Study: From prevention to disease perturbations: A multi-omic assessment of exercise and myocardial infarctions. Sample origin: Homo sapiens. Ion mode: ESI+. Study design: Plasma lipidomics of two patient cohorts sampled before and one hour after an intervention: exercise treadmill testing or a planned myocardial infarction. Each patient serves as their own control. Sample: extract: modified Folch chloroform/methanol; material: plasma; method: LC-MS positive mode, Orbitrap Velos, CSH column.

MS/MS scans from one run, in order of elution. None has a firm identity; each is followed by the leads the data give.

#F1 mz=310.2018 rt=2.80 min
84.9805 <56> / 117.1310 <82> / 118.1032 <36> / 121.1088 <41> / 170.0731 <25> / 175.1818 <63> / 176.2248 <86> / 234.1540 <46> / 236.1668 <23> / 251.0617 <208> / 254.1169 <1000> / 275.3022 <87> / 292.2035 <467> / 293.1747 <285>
The ion is C17H28NO4+. This scan alone may not settle the call. Some main peaks are unassigned, so the spectrum may be mixed.

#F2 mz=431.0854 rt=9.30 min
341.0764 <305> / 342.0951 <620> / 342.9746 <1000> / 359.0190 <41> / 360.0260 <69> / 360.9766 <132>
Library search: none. Ranked ion formulas (unconfirmed): C15H19N4O9S+ 0.56. If right, neutral C15H18N4O9S, [M+H]+.

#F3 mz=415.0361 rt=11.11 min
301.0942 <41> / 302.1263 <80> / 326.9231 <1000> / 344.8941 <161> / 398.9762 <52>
Likely inorganic or metal-containing ion. This scan alone may not settle the call.

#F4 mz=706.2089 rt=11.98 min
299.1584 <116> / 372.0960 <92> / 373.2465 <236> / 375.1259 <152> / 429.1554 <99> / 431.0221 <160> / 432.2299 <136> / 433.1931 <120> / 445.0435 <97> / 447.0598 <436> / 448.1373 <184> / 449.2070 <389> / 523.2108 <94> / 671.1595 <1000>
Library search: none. Formula: undetermined.

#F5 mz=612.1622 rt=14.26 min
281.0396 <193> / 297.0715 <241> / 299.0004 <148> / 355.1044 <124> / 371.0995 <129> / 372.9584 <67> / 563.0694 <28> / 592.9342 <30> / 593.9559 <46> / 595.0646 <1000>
Likely siloxane background ion. This scan alone may not settle the call.

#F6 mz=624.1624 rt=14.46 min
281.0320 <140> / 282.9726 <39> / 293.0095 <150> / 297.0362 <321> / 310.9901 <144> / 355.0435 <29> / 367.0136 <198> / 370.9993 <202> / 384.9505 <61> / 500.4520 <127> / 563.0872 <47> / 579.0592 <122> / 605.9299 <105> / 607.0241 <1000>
Likely siloxane background ion. This scan alone may not settle the call.

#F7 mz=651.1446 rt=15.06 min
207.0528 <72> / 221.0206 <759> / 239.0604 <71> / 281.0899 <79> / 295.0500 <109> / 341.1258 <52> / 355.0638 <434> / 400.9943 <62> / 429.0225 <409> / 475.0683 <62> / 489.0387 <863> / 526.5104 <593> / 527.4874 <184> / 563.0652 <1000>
Likely siloxane background ion. This scan alone may not settle the call.

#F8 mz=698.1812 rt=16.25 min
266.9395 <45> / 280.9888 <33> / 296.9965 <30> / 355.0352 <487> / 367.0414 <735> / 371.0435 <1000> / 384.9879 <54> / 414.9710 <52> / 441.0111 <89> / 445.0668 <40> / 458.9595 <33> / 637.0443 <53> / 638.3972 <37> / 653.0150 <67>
Likely siloxane background ion. This scan alone may not settle the call.
